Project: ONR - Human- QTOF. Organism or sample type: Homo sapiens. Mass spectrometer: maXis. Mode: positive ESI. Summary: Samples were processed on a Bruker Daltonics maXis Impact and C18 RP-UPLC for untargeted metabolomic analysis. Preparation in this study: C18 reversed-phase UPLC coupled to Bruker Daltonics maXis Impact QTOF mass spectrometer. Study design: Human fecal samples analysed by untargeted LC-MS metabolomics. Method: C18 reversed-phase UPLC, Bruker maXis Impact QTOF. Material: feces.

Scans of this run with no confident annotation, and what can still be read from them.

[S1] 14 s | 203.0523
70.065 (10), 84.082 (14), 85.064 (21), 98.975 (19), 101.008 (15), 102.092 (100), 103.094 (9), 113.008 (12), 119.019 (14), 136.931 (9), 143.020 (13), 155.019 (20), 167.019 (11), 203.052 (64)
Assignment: No confident match or formula.

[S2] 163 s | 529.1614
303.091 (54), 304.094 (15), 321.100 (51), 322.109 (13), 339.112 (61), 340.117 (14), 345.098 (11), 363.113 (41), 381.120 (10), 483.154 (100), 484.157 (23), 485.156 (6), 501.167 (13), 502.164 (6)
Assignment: Precursor loses CO to 501.167, CH2O2 to 483.154. Candidate ion formulas, none certain: C29H25N2O8+, score 0.49.

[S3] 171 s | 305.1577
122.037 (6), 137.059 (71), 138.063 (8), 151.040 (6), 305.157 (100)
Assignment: Tentatively Hexaethylene glycol, OCCOCCOCCOCCOCCOCCO (C12H26O7, [M+Na]+). Another ion of the same compound would help confirm this. (p = 0.68).
Assigned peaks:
- 305.157 precursor
- 137.059 C8H9O2+

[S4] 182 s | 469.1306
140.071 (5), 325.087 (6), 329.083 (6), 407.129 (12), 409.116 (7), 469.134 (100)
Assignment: [M+Na]+ of C19H26O12; a weak lead is COc1cc(OC2OC(COC(=O)CC(C)(O)CC(=O)O)C(O)C(O)C2O)ccc1O or something close to it. (p = 0.67).
Assigned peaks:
- 469.134 precursor
- 407.129 C18H24NaO9+ (loss of CH2O3)
- 329.083 C12H18NaO9+
- 325.087 C13H18NaO8+
Ranked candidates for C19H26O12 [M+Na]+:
- COc1cc(OC2OC(COC(=O)CC(C)(O)CC(=O)O)C(O)C(O)C2O)ccc1O (0.67)
- none of these (0.33)

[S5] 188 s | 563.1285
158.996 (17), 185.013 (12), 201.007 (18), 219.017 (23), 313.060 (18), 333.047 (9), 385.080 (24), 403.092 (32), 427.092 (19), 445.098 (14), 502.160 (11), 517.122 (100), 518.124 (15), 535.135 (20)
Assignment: Precursor loses CO to 535.135, CH2O2 to 517.122.

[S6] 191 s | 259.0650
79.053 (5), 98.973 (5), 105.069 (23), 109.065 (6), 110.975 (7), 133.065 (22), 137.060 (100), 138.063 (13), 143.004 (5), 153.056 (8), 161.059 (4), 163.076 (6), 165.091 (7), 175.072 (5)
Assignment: Fragments with one fitting formula: 109.065 C7H9O+. Candidate ion formulas, none certain: C10H13FN2O3P+, score 0.11.

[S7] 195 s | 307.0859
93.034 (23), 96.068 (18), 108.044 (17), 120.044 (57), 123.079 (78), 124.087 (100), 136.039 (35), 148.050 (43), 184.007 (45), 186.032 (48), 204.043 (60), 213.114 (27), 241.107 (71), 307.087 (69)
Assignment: Likely Cc1cc(C)nc(NS(=O)(=O)c2ccc(NC=O)cc2)n1 (C13H14N4O3S, [M+H]+). (p = 0.72).
Assigned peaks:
- 307.087 precursor
- 241.107 C13H13N4O+ (loss of H2O2S)
- 213.114 C12H13N4+ (loss of CH2O3S)
- 204.043 C6H10N3O3S+
- 186.032 C6H8N3O2S+
- 184.007 C7H6NO3S+
- 148.050 C7H6N3O+
- 136.039 C7H6NO2+
- 124.087 C6H10N3+
- 123.079 C6H9N3+•
- 120.044 C7H6NO+
- 108.044 C6H6NO+
- 93.034 C6H5O+
Ranked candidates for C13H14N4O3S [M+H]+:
- Cc1cc(C)nc(NS(=O)(=O)c2ccc(NC=O)cc2)n1 (0.72)
- none of these (0.28)

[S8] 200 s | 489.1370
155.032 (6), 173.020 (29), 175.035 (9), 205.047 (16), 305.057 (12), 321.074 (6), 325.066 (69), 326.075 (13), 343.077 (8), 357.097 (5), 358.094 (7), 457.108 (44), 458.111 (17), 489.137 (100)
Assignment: Likely formula C22H26O11 ([M+Na]+, ion C22H26NaO11+). (p = 0.82).
Assigned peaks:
- 489.137 precursor
- 457.108 C21H22NaO10+ (loss of CH4O)
- 357.097 C19H17O7+
- 343.077 C16H16NaO7+
- 326.075 C16H15NaO6+•
- 325.066 C16H14NaO6+
- 205.047 C9H10NaO4+
- 175.035 C8H8NaO3+
- 173.020 C8H6NaO3+
- 155.032 C5H8NaO4+

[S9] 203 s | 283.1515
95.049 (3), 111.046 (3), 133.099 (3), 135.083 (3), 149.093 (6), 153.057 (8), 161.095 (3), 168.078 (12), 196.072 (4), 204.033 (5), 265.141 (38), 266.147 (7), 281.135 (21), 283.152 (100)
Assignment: Tentative composition C13H24NaO5+.

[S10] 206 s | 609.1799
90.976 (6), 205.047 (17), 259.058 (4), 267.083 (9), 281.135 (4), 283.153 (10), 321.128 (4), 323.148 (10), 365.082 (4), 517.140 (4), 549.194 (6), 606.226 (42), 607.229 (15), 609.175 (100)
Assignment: Likely formula C26H34O15 ([M+Na]+, ion C26H34NaO15+).

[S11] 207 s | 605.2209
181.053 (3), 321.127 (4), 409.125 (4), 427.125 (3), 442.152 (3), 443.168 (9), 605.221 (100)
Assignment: Likely formula C28H38O13 ([M+Na]+, ion C28H38NaO13+). This scan alone may not settle the call. (p = 0.92).
Assigned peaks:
- 605.221 precursor
- 427.125 C19H23O11+
- 409.125 C21H22NaO7+
- 321.127 C24H17O+
Ranked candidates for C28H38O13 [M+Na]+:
- COc1cc(C2c3cc(OC)c(OC4OC(CO)C(O)C(O)C4O)c(OC)c3CC(CO)C2CO)cc(OC)c1O (0.15)
- 5,5'-Dimethoxylariciresinol 4-O-glucoside, COc1cc(CC2COC(c3cc(OC)c(OC4OC(CO)C(O)C(O)C4O)c(OC)c3)C2CO)cc(OC)c1O (0.05)
- none of these (0.80)

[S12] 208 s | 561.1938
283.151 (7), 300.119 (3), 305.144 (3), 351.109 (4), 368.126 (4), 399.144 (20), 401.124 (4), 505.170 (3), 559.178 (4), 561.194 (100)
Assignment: Tentative composition C26H34NaO12+. (p = 0.51).
Assigned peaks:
- 561.194 precursor
- 401.124 C21H21O8+
- 351.109 C17H19O8+
- 283.151 C13H24NaO5+
Ranked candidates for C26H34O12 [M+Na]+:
- Diosbulbinoside F, COC(=O)C1CC(O)CC2C1=C(OC1OC(CO)C(O)C(O)C1O)CC1C(=O)OC(c3ccoc3)CC12C (0.16)
- none of these (0.84)

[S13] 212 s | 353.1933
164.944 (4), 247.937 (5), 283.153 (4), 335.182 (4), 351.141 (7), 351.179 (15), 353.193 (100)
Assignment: Tentative composition C17H30NaO6+.

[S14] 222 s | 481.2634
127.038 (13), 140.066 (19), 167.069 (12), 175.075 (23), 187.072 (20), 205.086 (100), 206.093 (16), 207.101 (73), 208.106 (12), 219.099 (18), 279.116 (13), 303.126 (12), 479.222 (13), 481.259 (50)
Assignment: Likely decaethylene glycol, OCCOCCOCCOCCOCCOCCOCCOCCOCCOCCO (C20H42O11, [M+Na]+). Class: Organooxygen compounds. Another ion of the same compound would help confirm this. (p = 0.77).
Assigned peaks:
- 481.259 precursor
- 303.126 C10H23O10+
- 207.101 C12H15O3+
- 206.093 C12H14O3+•
- 205.086 C12H13O3+
- 175.075 C11H11O2+
- 167.069 C9H11O3+
- 127.038 C6H7O3+

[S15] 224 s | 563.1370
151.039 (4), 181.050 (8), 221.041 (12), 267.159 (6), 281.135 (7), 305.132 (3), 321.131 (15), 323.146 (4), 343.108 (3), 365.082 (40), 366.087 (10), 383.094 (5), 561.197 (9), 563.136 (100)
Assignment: [M+Na]+ of C24H28O14; a weak lead is COc1cc(C(=O)OCC2OC(Oc3c(OC)cc(C(=O)O)cc3OC)C(O)C(O)C2O)cc(OC)c1O or something close to it. (p = 0.52).
Assigned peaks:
- 563.136 precursor
- 365.082 C15H18NaO9+
- 281.135 C13H22NaO5+
- 267.159 C15H23O4+
- 221.041 C9H10NaO5+
- 181.050 C9H9O4+
- 151.039 C8H7O3+
Ranked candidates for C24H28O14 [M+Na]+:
- COc1cc(C(=O)OCC2OC(Oc3c(OC)cc(C(=O)O)cc3OC)C(O)C(O)C2O)cc(OC)c1O (0.34)
- COc1cc(C(=O)OCC2OC(OC(=O)c3cc(OC)c(O)c(OC)c3)C(O)C(O)C2O)cc(OC)c1O (0.14)
- none of these (0.52)
